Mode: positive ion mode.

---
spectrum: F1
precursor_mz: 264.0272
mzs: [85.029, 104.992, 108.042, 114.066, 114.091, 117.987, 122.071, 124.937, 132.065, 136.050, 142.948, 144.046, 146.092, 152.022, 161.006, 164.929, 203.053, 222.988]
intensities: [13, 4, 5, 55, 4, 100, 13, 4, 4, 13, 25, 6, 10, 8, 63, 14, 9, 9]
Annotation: Fragments with one fitting formula: 122.071 C6H8N3+, 114.066 C4H8N3O+, 85.029 C4H5O2+. Formula: undetermined. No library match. It comes off at 19 s.

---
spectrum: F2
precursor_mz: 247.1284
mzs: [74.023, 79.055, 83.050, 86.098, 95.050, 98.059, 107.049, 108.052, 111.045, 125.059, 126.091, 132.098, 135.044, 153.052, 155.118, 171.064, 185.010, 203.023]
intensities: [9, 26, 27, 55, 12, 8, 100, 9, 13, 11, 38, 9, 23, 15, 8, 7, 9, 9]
ion: ["C2H4NO2+", null, "C5H7O+", null, "C6H7O+", null, "C7H7O+", null, "C6H7O2+", null, "C7H12NO+", null, "C8H7O2+", null, "C8H15N2O+ loss of C2H4O4", "C8H11O4+ loss of C2H8N2O", null, null]
Annotation: C10H19N2O5+; most likely C10H18N2O5 as [M+H]+. No structure assigned. This scan alone may not settle the call. (p = 0.90). It comes off at 45 s.

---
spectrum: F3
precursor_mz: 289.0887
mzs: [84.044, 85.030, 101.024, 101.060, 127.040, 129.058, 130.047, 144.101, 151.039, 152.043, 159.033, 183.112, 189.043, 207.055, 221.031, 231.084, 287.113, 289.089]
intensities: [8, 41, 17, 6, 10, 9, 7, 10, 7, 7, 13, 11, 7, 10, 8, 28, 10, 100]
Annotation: Fragments with one fitting formula: 127.040 C6H7O3+, 84.044 C4H6NO+. Formula: undetermined. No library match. It comes off at 50 s.

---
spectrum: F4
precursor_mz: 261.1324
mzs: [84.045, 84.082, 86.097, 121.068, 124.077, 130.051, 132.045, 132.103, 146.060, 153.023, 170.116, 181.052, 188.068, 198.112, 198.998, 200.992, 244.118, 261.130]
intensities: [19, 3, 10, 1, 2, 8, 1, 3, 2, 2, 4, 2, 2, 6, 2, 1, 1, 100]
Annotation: Fragments with one fitting formula: 132.103 C6H14NO2+, 86.097 C5H12N+, 84.045 C4H6NO+. Formula: undetermined. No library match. It comes off at 55 s.

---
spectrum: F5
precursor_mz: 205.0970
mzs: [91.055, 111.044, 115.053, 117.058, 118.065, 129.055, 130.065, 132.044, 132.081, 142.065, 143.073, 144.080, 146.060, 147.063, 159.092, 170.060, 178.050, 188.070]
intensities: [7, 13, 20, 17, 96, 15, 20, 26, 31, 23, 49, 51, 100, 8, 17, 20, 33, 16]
ion: ["C7H7+", "C6H7O2+ loss of C5H6N2", null, "C8H7N+•", "C8H8N+ loss of C3H5NO2", null, "C9H8N+ indolylmethyl (quinolinium)", "C8H6NO+ loss of C3H7NO", "C9H10N+ loss of C2H3NO2", "C10H8N+ loss of CH5NO2", "C10H9N+•", "C10H10N+ loss of CH3NO2", "C9H8NO+ loss of C2H5NO", null, "C10H11N2+ tryptophan immonium", "C11H8NO+ loss of H2O + NH3", null, "C11H10NO2+ loss of NH3"]
Annotation: [M+H]+ of C11H12N2O2, probably Tryptophan, NC(Cc1c[nH]c2ccccc12)C(=O)O. Class: Indoles and derivatives. (p = 0.70). It comes off at 57 s.
Structure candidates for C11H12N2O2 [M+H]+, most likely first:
Tryptophan, NC(Cc1c[nH]c2ccccc12)C(=O)O: 70%
other: 30%

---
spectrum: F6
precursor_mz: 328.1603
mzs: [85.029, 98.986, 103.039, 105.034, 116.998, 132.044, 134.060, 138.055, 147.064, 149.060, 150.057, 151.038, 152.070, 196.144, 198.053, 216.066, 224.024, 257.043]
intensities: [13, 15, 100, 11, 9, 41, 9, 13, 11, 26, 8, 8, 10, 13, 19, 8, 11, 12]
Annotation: Fragments with one fitting formula: 103.039 C4H7O3+, 85.029 C4H5O2+. Formula: undetermined. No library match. It comes off at 65 s.

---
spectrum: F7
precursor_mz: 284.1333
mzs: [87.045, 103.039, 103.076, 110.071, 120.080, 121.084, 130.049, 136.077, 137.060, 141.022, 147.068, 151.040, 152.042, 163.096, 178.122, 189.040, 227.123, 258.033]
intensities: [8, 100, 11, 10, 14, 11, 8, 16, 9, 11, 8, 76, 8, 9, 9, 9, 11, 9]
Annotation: Fragments with one fitting formula: 137.060 C8H9O2+, 110.071 C5H8N3+, 103.039 C4H7O3+, 87.045 C4H7O2+. Formula: undetermined. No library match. It comes off at 70 s.

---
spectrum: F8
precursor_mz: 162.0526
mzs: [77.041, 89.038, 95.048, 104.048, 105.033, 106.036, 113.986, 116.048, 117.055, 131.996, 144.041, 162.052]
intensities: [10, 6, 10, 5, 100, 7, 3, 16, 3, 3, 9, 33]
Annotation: Precursor loses CH2O2 to 116.048. Candidate ion formulas, none certain: C7H9NNaO2+ 0.11. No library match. It comes off at 83 s.

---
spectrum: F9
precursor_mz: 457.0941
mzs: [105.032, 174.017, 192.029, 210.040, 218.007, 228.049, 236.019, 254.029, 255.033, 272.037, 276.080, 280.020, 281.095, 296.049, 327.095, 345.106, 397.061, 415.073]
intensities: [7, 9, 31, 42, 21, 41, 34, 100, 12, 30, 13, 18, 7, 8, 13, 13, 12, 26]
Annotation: Candidate ion formulas, none certain: C22H16F3N4O2S+ 0.31; C15H25N2O10S2+ 0.13. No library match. It comes off at 88 s.

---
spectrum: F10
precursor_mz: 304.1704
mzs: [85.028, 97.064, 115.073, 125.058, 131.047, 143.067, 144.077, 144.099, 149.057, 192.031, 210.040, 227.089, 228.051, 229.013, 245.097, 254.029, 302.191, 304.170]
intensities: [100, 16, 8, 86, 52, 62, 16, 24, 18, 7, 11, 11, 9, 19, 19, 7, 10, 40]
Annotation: Precursor loses C3H9N to 245.097. Fragments with one fitting formula: 144.077 C5H10N3O2+. Formula: undetermined. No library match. It comes off at 92 s.

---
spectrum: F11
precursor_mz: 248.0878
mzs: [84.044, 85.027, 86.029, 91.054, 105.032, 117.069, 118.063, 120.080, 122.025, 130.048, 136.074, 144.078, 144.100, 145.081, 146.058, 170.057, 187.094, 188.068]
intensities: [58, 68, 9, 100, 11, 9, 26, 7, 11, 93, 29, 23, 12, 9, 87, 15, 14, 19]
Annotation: Precursor loses C2H4O2 to 188.068. Fragments with one fitting formula: 91.054 C7H7+, 84.044 C4H6NO+. Formula: undetermined. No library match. It comes off at 95 s.

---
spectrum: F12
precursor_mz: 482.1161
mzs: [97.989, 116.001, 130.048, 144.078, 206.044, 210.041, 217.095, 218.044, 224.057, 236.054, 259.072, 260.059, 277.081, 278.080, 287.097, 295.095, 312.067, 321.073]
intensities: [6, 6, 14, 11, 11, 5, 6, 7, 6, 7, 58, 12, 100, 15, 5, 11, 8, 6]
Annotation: Probably not a sample metabolite as such: calcium adduct ion, CaC13H31N2O12Cl+. (p = 0.56). It comes off at 96 s.

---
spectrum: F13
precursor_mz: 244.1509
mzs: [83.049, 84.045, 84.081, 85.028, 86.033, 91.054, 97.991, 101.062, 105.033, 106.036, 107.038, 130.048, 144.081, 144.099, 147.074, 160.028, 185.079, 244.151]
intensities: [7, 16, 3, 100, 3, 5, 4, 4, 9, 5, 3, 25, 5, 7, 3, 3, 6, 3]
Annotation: Formula: undetermined. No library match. It comes off at 100 s.

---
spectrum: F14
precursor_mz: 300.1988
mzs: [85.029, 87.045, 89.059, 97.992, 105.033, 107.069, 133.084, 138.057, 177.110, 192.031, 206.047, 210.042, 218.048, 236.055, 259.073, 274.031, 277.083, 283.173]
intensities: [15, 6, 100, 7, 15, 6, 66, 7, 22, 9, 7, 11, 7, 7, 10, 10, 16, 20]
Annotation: Precursor loses NH3 to 283.173. Fragments with one fitting formula: 89.059 C4H9O2+, 87.045 C4H7O2+. Formula: undetermined. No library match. It comes off at 106 s.

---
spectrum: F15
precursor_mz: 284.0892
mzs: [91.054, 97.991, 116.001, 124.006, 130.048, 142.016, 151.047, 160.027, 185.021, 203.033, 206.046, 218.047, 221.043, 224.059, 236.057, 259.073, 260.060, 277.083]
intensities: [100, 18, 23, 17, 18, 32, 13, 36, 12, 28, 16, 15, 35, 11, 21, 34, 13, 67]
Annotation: Fragments with one fitting formula: 91.054 C7H7+. Formula: undetermined. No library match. It comes off at 107 s.

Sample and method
Organism: Homo sapiens
MS platform: impact
Study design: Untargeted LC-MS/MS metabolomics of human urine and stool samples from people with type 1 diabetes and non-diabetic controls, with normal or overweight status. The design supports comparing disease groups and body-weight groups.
Run details: method: C18 RP-UHPLC, positive mode, Bruker Maxis Impact; material: Urine; clinical group: non-type 1 diabetes
Data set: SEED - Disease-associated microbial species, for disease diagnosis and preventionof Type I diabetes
